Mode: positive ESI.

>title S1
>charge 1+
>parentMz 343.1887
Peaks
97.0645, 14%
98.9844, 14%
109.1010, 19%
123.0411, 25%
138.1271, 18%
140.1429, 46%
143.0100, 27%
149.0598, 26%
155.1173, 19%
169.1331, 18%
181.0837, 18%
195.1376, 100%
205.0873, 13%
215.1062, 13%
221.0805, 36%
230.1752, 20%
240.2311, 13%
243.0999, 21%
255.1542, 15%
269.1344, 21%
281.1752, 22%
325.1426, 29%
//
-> Best ion formula, uncertain: C21H27O4+. A better scan would help confirm this. It comes off at 421 s.

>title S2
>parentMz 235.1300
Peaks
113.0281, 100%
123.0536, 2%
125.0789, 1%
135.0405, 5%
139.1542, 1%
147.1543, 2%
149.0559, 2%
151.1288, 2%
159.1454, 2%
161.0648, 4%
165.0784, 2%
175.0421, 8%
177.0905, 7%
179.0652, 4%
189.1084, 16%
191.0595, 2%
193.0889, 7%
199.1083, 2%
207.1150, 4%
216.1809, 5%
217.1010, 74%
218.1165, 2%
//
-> Best ion formula, uncertain: C12H20NaO3+. Another ion of the same compound would help confirm this. Much of the strong signal is not assigned to this ion. It comes off at 423 s.

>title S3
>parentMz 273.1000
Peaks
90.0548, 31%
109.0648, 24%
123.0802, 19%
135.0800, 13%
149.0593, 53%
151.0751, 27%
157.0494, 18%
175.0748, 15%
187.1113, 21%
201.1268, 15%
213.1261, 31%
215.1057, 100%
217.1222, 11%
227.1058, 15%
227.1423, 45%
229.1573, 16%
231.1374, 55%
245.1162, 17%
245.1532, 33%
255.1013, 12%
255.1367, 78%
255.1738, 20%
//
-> Probably not a sample metabolite as such: calcium adduct ion, CaC11H21O5+. It comes off at 427 s.

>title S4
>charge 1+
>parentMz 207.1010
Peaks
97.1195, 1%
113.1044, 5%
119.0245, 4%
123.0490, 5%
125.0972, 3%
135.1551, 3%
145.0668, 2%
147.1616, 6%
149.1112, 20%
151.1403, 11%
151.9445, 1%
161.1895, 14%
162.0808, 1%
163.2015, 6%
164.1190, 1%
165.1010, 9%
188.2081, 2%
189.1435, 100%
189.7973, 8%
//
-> The ion is C12H15O3+. A better scan would help confirm this. Much of the strong signal is not assigned to this ion. It comes off at 429 s.

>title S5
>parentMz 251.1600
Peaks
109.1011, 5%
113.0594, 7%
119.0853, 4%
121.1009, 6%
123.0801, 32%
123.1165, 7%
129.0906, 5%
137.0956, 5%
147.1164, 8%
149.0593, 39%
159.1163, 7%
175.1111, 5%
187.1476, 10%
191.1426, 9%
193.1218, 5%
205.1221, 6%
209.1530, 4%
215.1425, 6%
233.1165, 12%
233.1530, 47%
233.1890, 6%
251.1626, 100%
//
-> Small ions: 123.1165 C9H15+, 109.1011 C8H13+. It comes off at 432 s.

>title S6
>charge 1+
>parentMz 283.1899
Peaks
98.0963, 7%
109.1009, 16% (C8H13+ (C8H14O4 lost))
111.0802, 5% (C7H11O+ (C9H16O3 lost))
114.0909, 4%
119.0489, 100% (C8H7O+ (C8H20O3 lost))
121.1010, 6% (C9H13+ (C7H14O4 lost))
123.0806, 4% (C8H11O+ (C8H16O3 lost))
123.1165, 8% (C9H15+ (C7H12O4 lost))
126.0911, 5%
137.0593, 4% (C8H9O2+ (C8H18O2 lost))
137.0956, 7% (C9H13O+ (C7H14O3 lost))
138.1274, 42%
153.1382, 10%
155.1064, 10% (C9H15O2+ (C7H12O2 lost))
181.0967, 15%
183.1486, 25%
219.1737, 16% (C15H23O+ (CH2O2 + H2O lost))
225.1454, 4%
229.1577, 5% (C16H21O+ (3 H2O lost))
237.1842, 18% (C15H25O2+ (CH2O2 lost))
247.1685, 33% (C16H23O2+ (2 H2O lost))
265.1785, 28% (C16H25O3+ (H2O lost))
//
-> Best ion formula, uncertain: C16H27O4+. It comes off at 432 s.

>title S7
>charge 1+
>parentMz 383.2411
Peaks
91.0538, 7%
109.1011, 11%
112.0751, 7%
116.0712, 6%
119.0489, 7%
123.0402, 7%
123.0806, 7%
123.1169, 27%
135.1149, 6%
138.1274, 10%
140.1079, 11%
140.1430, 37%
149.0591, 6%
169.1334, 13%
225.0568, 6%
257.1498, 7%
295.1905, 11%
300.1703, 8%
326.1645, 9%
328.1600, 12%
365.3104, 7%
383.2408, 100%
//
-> Small ions: 140.1430 C9H18N+, 138.1274 C9H16N+, 123.1169 C9H15+, 123.0806 C8H11O+, 116.0712 C5H10NO2+, 109.1011 C8H13+, 91.0538 C7H7+. It comes off at 433 s.

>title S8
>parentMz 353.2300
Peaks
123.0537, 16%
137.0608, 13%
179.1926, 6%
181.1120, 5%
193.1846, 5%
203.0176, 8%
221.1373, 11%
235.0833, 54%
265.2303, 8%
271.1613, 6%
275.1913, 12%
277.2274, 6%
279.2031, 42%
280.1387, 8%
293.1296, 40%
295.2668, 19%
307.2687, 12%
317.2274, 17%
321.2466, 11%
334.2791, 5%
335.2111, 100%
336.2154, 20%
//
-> Best ion formula, uncertain: C20H33O5+. A better scan would help confirm this. Much of the strong signal is not assigned to this ion. It comes off at 434 s.

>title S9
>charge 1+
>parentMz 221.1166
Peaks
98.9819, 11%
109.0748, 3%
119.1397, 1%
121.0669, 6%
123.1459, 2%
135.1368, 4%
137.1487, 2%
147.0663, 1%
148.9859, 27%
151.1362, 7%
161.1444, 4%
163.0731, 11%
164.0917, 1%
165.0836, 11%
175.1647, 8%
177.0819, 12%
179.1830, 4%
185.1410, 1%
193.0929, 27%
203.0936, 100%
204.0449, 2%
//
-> The ion is C13H17O3+. A better scan would help confirm this. Much of the strong signal is not assigned to this ion. It comes off at 435 s.

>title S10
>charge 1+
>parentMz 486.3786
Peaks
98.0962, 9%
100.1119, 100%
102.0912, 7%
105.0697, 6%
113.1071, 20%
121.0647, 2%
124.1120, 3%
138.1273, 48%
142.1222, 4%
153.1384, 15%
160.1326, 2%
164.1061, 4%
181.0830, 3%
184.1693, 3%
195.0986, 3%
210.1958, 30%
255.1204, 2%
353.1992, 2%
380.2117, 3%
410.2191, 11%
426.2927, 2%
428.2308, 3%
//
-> Small ions: 153.1384 C9H17N2+, 138.1273 C9H16N+, 113.1071 C6H13N2+, 105.0697 C8H9+, 100.1119 C6H14N+, 98.0962 C6H12N+. Candidate ion formulas, none certain: C28H48N5O2+ (81% of fragment height). It comes off at 436 s.

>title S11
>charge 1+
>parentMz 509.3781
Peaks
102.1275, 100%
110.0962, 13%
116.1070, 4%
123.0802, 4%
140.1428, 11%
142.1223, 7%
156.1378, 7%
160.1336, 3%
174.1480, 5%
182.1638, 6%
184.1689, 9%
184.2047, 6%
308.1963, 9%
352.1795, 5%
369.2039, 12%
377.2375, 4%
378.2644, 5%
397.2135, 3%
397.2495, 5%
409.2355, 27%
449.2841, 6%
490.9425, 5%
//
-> Small ions: 140.1428 C9H18N+, 110.0962 C7H12N+, 102.1275 C6H16N+. It comes off at 437 s.

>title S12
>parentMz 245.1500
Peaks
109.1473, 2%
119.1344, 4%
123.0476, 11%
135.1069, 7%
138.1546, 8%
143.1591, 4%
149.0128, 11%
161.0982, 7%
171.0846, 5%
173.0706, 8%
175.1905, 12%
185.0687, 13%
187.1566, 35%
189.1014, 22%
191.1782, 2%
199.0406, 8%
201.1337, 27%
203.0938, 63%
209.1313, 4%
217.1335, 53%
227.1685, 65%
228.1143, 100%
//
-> Best ion formula, uncertain: C14H22NaO2+. Another ion of the same compound would help confirm this. Much of the strong signal is not assigned to this ion. It comes off at 441 s.

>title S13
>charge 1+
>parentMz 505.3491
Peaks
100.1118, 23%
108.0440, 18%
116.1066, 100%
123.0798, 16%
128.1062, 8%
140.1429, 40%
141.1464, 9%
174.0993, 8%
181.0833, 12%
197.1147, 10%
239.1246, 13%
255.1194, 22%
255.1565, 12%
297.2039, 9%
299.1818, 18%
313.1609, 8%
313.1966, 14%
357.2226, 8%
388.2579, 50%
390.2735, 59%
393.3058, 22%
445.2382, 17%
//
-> Small ions: 140.1429 C9H18N+, 100.1118 C6H14N+. It comes off at 441 s.

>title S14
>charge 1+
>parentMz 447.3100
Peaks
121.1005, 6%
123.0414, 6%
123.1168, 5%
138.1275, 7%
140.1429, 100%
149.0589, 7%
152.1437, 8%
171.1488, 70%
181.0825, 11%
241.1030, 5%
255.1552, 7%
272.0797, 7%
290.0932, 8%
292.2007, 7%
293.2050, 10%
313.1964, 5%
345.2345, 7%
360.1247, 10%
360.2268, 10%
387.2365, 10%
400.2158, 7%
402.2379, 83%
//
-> Small ions: 152.1437 C10H18N+, 140.1429 C9H18N+, 138.1275 C9H16N+, 123.1168 C9H15+, 121.1005 C9H13+. It comes off at 442 s.

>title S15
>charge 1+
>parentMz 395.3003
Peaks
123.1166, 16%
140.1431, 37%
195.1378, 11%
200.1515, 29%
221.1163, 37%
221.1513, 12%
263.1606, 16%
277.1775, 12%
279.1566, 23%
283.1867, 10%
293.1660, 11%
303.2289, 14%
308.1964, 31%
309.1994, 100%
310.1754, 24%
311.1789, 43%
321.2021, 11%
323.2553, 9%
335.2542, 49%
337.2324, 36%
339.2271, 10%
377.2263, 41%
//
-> Small ions: 140.1431 C9H18N+, 123.1166 C9H15+. It comes off at 442 s.

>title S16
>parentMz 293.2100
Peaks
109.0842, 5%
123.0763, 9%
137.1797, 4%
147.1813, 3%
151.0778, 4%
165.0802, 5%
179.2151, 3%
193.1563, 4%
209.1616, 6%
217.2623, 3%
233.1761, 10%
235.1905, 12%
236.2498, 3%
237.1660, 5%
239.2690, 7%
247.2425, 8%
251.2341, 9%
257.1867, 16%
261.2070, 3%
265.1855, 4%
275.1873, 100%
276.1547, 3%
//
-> The ion is C18H29O3+. A better scan would help confirm this. Much of the strong signal is not assigned to this ion. It comes off at 445 s.

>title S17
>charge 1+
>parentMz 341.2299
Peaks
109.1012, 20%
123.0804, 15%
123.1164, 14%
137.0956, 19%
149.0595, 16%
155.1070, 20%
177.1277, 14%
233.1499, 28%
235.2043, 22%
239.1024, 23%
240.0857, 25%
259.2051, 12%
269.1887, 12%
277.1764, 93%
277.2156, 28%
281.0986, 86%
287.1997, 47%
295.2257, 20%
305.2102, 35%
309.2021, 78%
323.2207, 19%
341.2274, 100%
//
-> Mass differences fit 2 H2O to 305.2102, CH2O2 to 295.2257, 3 H2O to 287.1997, CH2O2 + H2O to 277.2156. Small ions: 123.1164 C9H15+, 123.0804 C8H11O+, 109.1012 C8H13+. It comes off at 450 s.

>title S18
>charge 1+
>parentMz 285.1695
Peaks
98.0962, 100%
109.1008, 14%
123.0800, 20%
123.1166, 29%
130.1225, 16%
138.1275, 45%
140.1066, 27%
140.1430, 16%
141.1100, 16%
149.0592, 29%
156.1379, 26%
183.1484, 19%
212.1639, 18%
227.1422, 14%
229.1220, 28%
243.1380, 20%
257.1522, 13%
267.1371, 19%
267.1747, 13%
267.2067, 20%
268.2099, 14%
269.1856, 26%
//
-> Mass differences fit C6H10O5 to 123.1166. Small ions: 140.1430 C9H18N+, 138.1275 C9H16N+, 123.1166 C9H15+, 109.1008 C8H13+, 98.0962 C6H12N+. Candidate ion formulas, none certain: C16H21N4O+ (67% of fragment height). It comes off at 450 s.

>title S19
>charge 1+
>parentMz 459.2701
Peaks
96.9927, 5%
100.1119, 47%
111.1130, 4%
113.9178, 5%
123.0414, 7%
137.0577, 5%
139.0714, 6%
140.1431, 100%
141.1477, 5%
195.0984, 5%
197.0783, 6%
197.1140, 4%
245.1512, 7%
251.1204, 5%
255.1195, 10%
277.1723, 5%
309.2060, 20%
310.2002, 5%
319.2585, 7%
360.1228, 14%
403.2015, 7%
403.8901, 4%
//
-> Small ions: 140.1431 C9H18N+, 100.1119 C6H14N+. It comes off at 453 s.

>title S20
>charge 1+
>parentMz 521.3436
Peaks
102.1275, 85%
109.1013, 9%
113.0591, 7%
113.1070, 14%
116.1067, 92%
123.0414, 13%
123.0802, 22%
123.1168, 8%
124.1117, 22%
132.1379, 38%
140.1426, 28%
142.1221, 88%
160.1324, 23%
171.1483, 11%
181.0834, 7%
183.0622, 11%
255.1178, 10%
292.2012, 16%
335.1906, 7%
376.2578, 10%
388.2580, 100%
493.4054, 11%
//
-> Small ions: 140.1426 C9H18N+, 132.1379 C7H18NO+, 124.1117 C8H14N+, 123.1168 C9H15+, 113.1070 C6H13N2+, 109.1013 C8H13+, 102.1275 C6H16N+. It comes off at 454 s.

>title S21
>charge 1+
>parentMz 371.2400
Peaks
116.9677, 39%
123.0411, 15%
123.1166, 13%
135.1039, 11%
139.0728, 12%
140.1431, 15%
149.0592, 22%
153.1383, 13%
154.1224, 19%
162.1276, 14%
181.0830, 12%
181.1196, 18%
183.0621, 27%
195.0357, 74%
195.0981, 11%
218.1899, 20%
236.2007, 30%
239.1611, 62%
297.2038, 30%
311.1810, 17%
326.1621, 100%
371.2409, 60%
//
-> Small ions: 162.1276 C11H16N+, 153.1383 C9H17N2+, 140.1431 C9H18N+, 123.1166 C9H15+. It comes off at 459 s.

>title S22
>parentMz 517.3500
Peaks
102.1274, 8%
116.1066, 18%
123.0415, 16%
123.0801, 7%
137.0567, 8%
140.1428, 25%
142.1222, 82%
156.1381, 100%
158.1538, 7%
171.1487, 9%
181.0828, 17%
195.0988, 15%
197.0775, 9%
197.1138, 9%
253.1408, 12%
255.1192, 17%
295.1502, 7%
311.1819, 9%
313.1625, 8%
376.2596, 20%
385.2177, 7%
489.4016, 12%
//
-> Small ions: 158.1538 C9H20NO+, 140.1428 C9H18N+, 102.1274 C6H16N+. It comes off at 460 s.

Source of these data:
Source: Homo sapiens
Instrument: LTQ Orbitrap Velos
Material: primary human airway epithelial cells
Treatment: mock infection
Method: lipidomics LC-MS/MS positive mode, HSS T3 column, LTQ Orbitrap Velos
Time: 0 h
Data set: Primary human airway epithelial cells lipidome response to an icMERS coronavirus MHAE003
